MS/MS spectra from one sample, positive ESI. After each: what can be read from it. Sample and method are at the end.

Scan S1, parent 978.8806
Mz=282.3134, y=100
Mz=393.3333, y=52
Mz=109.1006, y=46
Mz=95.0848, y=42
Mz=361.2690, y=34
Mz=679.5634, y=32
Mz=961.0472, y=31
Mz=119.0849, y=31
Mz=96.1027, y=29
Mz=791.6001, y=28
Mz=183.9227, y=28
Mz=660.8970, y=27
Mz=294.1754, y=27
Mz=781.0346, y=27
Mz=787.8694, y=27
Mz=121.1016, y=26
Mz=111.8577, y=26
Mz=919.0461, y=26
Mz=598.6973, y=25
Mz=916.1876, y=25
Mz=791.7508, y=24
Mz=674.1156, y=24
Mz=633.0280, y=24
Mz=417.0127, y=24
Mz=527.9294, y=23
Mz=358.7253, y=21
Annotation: By mass alone: 119.0849 C9H11+, 109.1006 C8H13+, 95.0848 C7H11+. RT 30.0 min.

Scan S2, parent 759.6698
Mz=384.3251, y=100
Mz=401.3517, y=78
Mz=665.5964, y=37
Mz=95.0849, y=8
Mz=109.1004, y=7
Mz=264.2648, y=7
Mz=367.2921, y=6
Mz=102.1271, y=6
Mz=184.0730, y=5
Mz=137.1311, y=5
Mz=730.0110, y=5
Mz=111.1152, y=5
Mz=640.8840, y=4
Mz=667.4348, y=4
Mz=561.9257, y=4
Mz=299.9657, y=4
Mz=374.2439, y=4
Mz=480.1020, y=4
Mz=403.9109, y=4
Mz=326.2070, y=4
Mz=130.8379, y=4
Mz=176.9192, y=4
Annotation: Candidate ion formulas, none certain: C44H92N2O5P+, score 0.16. By mass alone: 109.1004 C8H13+, 102.1271 C6H16N+, 95.0849 C7H11+. RT 30.1 min.

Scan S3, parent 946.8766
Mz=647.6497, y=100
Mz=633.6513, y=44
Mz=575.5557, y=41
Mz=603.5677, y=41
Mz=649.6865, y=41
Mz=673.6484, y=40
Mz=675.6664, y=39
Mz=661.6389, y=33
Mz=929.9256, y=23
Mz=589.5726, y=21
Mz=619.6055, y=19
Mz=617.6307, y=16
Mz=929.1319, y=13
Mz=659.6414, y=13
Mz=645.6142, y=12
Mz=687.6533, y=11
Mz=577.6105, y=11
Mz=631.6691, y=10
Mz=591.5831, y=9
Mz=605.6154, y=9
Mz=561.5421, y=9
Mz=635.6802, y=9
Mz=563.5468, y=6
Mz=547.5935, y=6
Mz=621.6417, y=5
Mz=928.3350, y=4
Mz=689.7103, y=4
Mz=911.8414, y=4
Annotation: Tentative composition C60H116NO6+. RT 30.1 min.

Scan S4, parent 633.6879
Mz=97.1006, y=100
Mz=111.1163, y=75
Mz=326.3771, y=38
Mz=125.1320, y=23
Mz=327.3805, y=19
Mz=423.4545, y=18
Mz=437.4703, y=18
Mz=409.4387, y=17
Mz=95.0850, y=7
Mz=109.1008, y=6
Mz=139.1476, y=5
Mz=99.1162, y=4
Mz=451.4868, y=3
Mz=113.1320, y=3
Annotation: Ion C44H89O+, likely [M+H]+ of C44H88O; structure open. Confidence 0.86. RT 30.1 min.
Ranked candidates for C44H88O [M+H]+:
  2-dotetracontyloxirane, CCCCCCCCCCCCCCCCCCCCCCCCCCCCCCCCCCCCCCCCCCC1CO1, p=0.04
  tetratetracontan-22-one, CCCCCCCCCCCCCCCCCCCCCCC(=O)CCCCCCCCCCCCCCCCCCCCC, p=0.04
  something else, p=0.92
Assigned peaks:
  95.0850: C7H11+
  97.1006: C7H13+
  109.1008: C8H13+
  111.1163: C8H15+
  125.1320: C9H17+
  139.1476: C10H19+
  409.4387: C28H57O+
  423.4545: C29H59O+
  437.4703: C30H61O+

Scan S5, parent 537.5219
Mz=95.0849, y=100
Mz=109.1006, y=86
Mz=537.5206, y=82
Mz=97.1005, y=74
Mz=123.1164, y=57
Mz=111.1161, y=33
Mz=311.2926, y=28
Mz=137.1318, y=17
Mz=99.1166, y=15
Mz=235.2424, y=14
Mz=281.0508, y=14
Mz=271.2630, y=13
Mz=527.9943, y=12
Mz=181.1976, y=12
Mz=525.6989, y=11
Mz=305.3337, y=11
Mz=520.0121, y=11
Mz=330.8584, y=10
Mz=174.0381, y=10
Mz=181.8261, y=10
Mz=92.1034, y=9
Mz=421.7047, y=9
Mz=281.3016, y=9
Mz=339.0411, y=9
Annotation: Candidate ion formulas, none certain: C35H69O3+, score 0.81. Top candidate: [M+H]+ of C35H68O3. If C35H69O3+: fragment formulas: 311.2926 C20H39O2+, 271.2630 C17H35O2+, 137.1318 C10H17+, 123.1164 C9H15+, 111.1161 C8H15+, 109.1006 C8H13+, 99.1166 C7H15+, 97.1005 C7H13+, 95.0849 C7H11+. RT 30.1 min.

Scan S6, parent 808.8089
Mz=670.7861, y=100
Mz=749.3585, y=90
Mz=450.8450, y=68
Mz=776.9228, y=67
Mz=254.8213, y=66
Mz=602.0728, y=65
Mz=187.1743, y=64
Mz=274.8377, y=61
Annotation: Tentative composition C52H106NO4+. This scan alone may not settle the call. RT 30.1 min.

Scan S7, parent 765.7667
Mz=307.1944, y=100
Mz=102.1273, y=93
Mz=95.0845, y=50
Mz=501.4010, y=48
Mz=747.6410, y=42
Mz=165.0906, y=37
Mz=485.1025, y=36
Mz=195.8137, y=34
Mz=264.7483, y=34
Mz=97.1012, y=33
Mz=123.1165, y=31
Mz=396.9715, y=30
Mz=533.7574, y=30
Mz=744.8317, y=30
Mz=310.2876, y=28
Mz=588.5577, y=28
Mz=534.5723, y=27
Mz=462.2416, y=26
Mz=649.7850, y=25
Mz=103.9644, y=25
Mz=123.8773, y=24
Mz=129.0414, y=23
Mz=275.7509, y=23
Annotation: Tentative composition C50H101O4+. This scan alone may not settle the call. RT 30.2 min.

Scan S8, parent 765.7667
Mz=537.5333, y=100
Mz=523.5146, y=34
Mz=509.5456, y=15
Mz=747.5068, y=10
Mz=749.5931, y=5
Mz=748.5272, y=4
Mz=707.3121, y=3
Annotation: Tentative composition C50H101O4+. This scan alone may not settle the call. Some main peaks are unassigned, so the spectrum may be mixed. RT 30.2 min.

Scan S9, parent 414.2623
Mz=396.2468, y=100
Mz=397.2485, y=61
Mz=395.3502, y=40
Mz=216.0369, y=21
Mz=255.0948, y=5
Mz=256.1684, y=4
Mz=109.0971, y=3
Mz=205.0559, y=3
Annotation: Tentative composition C25H36NO4+. This scan alone may not settle the call. RT 30.2 min.

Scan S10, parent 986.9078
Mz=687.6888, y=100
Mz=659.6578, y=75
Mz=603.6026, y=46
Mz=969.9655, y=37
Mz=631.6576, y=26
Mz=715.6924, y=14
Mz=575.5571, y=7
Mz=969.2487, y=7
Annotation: Tentative composition C63H120NO6+. Confidence 0.74. RT 30.2 min.
Assigned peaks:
  603.6026: C41H79O2+
  715.6924: C48H91O3+

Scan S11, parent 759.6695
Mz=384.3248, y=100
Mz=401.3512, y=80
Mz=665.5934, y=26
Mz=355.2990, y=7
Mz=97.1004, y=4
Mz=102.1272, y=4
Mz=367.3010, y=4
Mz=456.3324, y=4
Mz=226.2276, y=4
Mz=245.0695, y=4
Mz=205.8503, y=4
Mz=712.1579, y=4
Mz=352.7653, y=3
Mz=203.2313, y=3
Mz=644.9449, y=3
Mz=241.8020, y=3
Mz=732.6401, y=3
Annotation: Candidate ion formulas, none certain: C44H92N2O5P+, score 0.14; C51H87N2O2+, score 0.14. RT 30.2 min.

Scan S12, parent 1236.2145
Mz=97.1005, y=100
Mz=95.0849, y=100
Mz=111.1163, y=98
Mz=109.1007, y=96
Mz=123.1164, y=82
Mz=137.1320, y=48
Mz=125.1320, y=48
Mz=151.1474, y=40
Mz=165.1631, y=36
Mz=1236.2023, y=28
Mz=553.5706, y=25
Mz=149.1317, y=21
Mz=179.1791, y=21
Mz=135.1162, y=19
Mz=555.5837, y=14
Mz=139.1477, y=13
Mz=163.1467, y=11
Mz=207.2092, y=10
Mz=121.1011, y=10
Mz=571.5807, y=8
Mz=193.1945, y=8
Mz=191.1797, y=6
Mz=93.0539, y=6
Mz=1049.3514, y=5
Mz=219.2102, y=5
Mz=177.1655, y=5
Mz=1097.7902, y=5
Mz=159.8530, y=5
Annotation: By mass alone: 165.1631 C12H21+, 151.1474 C11H19+, 149.1317 C11H17+, 139.1477 C10H19+, 137.1320 C10H17+, 135.1162 C10H15+, 125.1320 C9H17+, 123.1164 C9H15+, 121.1011 C9H13+, 111.1163 C8H15+, 109.1007 C8H13+, 97.1005 C7H13+, 95.0849 C7H11+, 93.0539 C3H9O3+. RT 30.2 min.

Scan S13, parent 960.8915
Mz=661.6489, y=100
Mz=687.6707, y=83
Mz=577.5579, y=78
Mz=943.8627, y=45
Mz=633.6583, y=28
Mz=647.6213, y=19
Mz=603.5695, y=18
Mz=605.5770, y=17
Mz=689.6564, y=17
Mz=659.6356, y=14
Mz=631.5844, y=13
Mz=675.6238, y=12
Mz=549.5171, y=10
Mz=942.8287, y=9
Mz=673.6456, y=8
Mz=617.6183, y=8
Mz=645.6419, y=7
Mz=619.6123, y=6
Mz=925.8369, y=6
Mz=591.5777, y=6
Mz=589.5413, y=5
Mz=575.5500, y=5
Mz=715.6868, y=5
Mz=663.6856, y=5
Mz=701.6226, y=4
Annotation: The ion is C61H118NO6+. This scan alone may not settle the call. RT 30.3 min.

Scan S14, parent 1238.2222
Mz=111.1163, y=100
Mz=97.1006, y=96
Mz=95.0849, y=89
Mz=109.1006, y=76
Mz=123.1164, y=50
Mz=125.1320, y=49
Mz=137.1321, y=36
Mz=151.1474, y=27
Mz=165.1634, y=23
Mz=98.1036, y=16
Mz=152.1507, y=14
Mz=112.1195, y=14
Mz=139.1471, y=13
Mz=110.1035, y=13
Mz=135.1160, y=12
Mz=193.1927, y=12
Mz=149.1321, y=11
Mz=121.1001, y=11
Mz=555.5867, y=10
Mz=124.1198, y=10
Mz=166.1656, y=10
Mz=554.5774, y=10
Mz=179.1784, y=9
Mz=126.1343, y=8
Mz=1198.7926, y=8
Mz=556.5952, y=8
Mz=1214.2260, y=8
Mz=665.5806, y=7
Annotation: By mass alone: 165.1634 C12H21+, 151.1474 C11H19+, 149.1321 C11H17+, 139.1471 C10H19+, 137.1321 C10H17+, 135.1160 C10H15+, 125.1320 C9H17+, 123.1164 C9H15+, 121.1001 C9H13+, 111.1163 C8H15+, 109.1006 C8H13+, 97.1006 C7H13+, 95.0849 C7H11+. RT 30.3 min.

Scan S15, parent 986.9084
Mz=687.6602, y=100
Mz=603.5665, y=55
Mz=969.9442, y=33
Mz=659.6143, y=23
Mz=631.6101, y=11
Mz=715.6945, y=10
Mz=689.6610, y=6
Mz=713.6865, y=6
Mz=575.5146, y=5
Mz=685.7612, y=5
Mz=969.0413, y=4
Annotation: Tentative composition C63H120NO6+. This scan alone may not settle the call. Confidence 0.76. RT 30.4 min.
Assigned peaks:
  603.5665: C40H75O3+
  659.6143: C40H83O6+
  687.6602: C46H87O3+
  715.6945: C48H91O3+

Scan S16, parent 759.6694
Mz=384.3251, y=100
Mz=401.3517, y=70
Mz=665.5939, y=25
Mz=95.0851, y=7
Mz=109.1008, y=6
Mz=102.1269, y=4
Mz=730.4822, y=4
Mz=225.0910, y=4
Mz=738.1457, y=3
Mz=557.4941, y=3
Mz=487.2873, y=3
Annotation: Candidate ion formulas, none certain: C51H87N2O2+, score 0.12; C46H87N4O4+, score 0.12. By mass alone: 109.1008 C8H13+, 95.0851 C7H11+. RT 30.4 min.

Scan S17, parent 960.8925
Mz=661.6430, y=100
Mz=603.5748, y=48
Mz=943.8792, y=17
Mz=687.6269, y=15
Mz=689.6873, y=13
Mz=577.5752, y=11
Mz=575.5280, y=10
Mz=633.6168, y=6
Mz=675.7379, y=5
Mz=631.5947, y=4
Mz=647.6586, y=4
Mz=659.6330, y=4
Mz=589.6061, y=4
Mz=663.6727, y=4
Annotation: Tentative composition C61H118NO6+. RT 30.4 min.

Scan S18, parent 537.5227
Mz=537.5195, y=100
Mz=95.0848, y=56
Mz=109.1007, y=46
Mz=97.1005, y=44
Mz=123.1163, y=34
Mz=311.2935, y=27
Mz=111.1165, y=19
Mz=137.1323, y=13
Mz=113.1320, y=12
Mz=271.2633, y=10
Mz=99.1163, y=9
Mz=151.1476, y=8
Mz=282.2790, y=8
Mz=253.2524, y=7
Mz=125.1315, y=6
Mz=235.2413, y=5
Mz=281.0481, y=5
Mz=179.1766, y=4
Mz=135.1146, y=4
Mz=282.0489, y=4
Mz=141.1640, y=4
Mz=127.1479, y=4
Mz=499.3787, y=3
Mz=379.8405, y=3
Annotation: Candidate ion formulas, none certain: C35H69O3+, score 0.86. Top candidate: [M+H]+ of C35H68O3. If C35H69O3+: fragments: 311.2935 C20H39O2+, 271.2633 C17H35O2+, 253.2524 C17H33O+, 235.2413 C17H31+, 151.1476 C11H19+, 141.1640 C10H21+, 137.1323 C10H17+, 127.1479 C9H19+, 125.1315 C9H17+, 123.1163 C9H15+, 113.1320 C8H17+, 111.1165 C8H15+, 109.1007 C8H13+, 99.1163 C7H15+, 97.1005 C7H13+, 95.0848 C7H11+. RT 30.4 min.

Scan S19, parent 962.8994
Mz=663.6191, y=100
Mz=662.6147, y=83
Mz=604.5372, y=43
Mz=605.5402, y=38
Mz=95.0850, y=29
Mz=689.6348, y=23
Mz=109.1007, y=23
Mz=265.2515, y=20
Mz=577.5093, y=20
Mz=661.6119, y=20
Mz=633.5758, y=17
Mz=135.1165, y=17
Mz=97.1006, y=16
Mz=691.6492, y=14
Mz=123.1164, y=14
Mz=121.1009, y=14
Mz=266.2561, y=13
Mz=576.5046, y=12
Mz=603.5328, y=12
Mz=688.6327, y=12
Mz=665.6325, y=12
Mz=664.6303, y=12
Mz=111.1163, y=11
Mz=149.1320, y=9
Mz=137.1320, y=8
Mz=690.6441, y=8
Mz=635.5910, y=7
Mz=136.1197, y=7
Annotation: Tentative composition C61H118NO6+. What was isolated is the M+2 isotope of that ion. RT 30.5 min.

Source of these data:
Source given for the study: soil microbial community
Instrument: LTQ Orbitrap Velos Pro
Study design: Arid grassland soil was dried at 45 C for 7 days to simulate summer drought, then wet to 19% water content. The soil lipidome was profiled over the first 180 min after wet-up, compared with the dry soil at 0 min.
This injection: method: LC-MS/MS positive mode, reversed-phase lipidomics; treatment: rewetting with water to 19% gravimetric water; material: arid grassland soil; time: 10 min after wet-up
Project: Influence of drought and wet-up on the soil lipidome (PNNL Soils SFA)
